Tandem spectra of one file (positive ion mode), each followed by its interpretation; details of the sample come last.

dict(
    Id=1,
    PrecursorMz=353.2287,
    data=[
    (113.042,96),
    (121.100,55,"C9H13+"),
    (133.101,103,"C10H13+"),
    (135.044,1000,"C8H7O2+"),
    (136.952,57),
    (151.075,302,"C9H11O2+"),
    (165.091,67,"C10H13O2+"),
    (173.062,58),
    (335.222,72),
    (353.227,469,"C18H34NaO5+ precursor")
]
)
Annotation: Tentative composition C18H34NaO5+. Another ion of the same compound would help confirm this. (p = 0.55). It comes off at 338 s.

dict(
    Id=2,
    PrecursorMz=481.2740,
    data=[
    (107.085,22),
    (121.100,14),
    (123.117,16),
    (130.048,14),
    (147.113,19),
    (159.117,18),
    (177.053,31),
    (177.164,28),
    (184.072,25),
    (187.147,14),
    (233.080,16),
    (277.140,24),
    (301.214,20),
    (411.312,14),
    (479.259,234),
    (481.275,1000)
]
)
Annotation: Small ions: 159.117 C12H15+, 123.117 C9H15+, 107.085 C8H11+. Formula candidates: C21H41N2O10+, score 0.35. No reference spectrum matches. It comes off at 304 s.

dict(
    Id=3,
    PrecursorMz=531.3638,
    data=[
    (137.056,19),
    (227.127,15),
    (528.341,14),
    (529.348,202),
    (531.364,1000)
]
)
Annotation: Tentative composition C30H52NaO6+. It comes off at 385 s.

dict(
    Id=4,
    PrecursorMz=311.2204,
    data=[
    (81.071,149,"C6H9+"),
    (93.069,223,"C7H9+"),
    (95.085,230,"C7H11+"),
    (105.070,396,"C8H9+"),
    (107.085,286,"C8H11+"),
    (109.101,260,"C8H13+"),
    (119.085,264,"C9H11+"),
    (131.085,173,"C10H11+"),
    (133.100,353,"C10H13+"),
    (135.117,141,"C10H15+"),
    (145.099,301,"C11H13+"),
    (147.116,186,"C11H15+"),
    (149.097,203),
    (159.117,227,"C12H15+"),
    (173.119,149),
    (203.069,202),
    (221.080,1000),
    (275.201,352,"C18H27O2+")
]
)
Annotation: Ion formula C18H31O4+; adduct and structure open. (p = 1.00). It comes off at 299 s.

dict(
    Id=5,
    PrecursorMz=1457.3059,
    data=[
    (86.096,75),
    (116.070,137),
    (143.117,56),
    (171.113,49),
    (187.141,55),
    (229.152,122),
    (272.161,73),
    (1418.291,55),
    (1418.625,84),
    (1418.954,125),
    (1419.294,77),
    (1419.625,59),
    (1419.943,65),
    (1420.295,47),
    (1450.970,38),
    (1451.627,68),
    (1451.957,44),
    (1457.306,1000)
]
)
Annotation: Small ions: 116.070 C5H10NO2+, 86.096 C5H12N+. Commonly read as 86.096 (leucine or isoleucine immonium), though other structures fit. Formula: undetermined. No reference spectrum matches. It comes off at 319 s.

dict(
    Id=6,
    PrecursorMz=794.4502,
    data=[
    (85.028,199,"C4H5O2+"),
    (109.100,163,"C8H13+"),
    (121.101,172,"C9H13+"),
    (129.054,755,"C6H9O3+"),
    (135.115,164,"C10H15+"),
    (145.048,377,"C6H9O4+"),
    (147.065,1000,"C6H11O4+"),
    (147.115,149),
    (149.132,262,"C11H17+"),
    (161.132,209,"C12H17+"),
    (163.060,184,"C6H11O5+"),
    (163.147,208,"C12H19+"),
    (175.147,178,"C13H19+"),
    (177.164,148,"C13H21+"),
    (215.178,313,"C16H23+"),
    (271.239,586,"C20H31+"),
    (272.244,165),
    (309.118,248,"C12H21O9+")
]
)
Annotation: Likely Hexsose + Hexsose-deoxyHexose + C20H32, C=CC(C)(CCC=C(C)CCC=C(C)CCC=C(C)COC1OC(CO)C(O)C(O)C1O)OC1OC(CO)C(OC2OC(C)C(O)C(O)C2O)C(O)C1O or a close isomer (C38H64O16, [M+NH4]+). (p = 0.85). It comes off at 324 s.

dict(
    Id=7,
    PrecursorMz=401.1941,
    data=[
    (133.097,83),
    (135.110,52),
    (151.078,110),
    (181.085,1000,"C10H13O3+"),
    (182.092,145),
    (219.101,59,"C13H15O3+")
]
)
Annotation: Ion C23H29O6+, likely [M+H]+ of C23H28O6; structure open. (p = 0.75). It comes off at 322 s.

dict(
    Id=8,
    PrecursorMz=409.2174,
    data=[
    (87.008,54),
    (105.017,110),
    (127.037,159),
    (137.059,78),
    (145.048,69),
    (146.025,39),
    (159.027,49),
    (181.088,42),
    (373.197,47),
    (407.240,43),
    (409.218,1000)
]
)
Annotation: Losses from the precursor: 2 H2O to 373.197. Small ions: 105.017 C3H5O4+, 87.008 C3H3O3+. Formula: undetermined. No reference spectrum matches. It comes off at 329 s.

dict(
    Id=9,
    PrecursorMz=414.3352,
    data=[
    (84.080,25,"C5H10N+"),
    (107.086,21,"C8H11+"),
    (112.074,170,"C6H10NO+"),
    (121.100,15,"C9H13+"),
    (124.109,14),
    (130.062,14),
    (133.099,14,"C10H13+"),
    (147.113,16),
    (149.097,15),
    (159.115,17),
    (161.133,64),
    (163.111,14,"C11H15O+"),
    (174.034,16),
    (187.146,14,"C14H19+"),
    (255.209,43,"C19H27+"),
    (273.219,49,"C19H29O+"),
    (367.175,16),
    (414.335,1000,"C27H44NO2+ precursor")
]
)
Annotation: Ion C27H44NO2+, likely [M+H]+ of C27H43NO2; structure open. (p = 0.77). It comes off at 301 s.
Candidates for C27H43NO2 [M+H]+, with the chance of each: CC1C=CC2(NC1)OC1CC3C4CCC5CC(O)CCC5(C)C4CCC3(C)C1C2C (in silico) (0.11) | CC1CNC2=C(C1)OC1CC3C4CCC5CC(O)CCC5(C)C4CCC3(C)C1C2C (0.06) | CC1CN=C(C(C)C2CCC3C4CCC5CC(O)CCC5(C)C4CCC23C)C(=O)C1 (0.05) | something else (0.78)

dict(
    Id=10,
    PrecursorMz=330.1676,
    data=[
    (111.043,99,"C6H7O2+"),
    (133.100,49,"C10H13+"),
    (135.044,127,"C8H7O2+"),
    (137.059,1000,"C8H9O2+"),
    (147.116,73,"C11H15+"),
    (149.023,65,"C8H5O3+"),
    (149.058,101,"C9H9O2+"),
    (149.097,65),
    (154.121,79,"C9H16NO+"),
    (175.037,51,"C10H7O3+"),
    (175.113,51),
    (203.175,50),
    (217.084,182,"C13H13O3+"),
    (231.175,106),
    (245.081,49,"C14H13O4+"),
    (249.182,74),
    (277.180,230),
    (278.182,55)
]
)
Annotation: Tentative composition C19H24NO4+. (p = 0.79). It comes off at 345 s.

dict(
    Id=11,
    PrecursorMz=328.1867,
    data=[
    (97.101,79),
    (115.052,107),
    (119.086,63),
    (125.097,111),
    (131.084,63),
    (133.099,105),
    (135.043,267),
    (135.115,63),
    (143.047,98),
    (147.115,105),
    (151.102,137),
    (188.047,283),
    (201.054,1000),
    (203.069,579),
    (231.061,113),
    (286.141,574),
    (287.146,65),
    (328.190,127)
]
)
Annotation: Losses from the precursor: C3H6 to 286.141. Small ions: 119.086 C9H11+, 97.101 C7H13+. Formula: undetermined. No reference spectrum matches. It comes off at 369 s.

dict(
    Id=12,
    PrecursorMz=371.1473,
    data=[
    (135.043,1000,"C8H7O2+"),
    (136.047,59),
    (145.065,31),
    (146.072,52),
    (147.074,24),
    (149.060,28),
    (151.075,115,"C9H11O2+"),
    (175.041,35),
    (177.090,178,"C11H13O2+"),
    (189.091,50,"C12H13O2+"),
    (201.053,69,"C12H9O3+"),
    (273.085,22),
    (277.118,26),
    (286.145,52),
    (290.093,20),
    (303.100,49,"C20H15O3+"),
    (304.107,31),
    (335.126,26)
]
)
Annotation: [M+H]+ of C21H22O6; best candidate, uncertain: Kusunokinin, COc1ccc(CC2COC(=O)C2Cc2ccc3c(c2)OCO3)cc1OC. (p = 0.66). It comes off at 361 s.
Candidates for C21H22O6 [M+H]+, with the chance of each: Kusunokinin, COc1ccc(CC2COC(=O)C2Cc2ccc3c(c2)OCO3)cc1OC (0.66) | COc1ccc(CC2COC(=O)C2Cc2cccc3c2OCO3)cc1OC (0.04) | something else (0.30)

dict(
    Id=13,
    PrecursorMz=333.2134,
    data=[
    (86.095,21),
    (112.076,32),
    (131.047,15),
    (135.044,361,"C8H7O2+"),
    (136.048,31),
    (138.090,94,"C8H12NO+"),
    (149.059,12),
    (152.106,17),
    (153.114,42),
    (161.058,24),
    (163.037,12),
    (166.123,10),
    (203.071,12),
    (288.159,1000,"C17H22NO3+"),
    (289.161,145),
    (290.164,16)
]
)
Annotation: Tentative composition C19H29N2O3+. (p = 0.73). It comes off at 359 s.

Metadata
Source given for the study: food metagenome
Acquired on: maXis
Material: food
Method: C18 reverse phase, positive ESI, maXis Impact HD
Extract: ethanol-water
Title: GFOP - Food - Plate1-26;28
Repository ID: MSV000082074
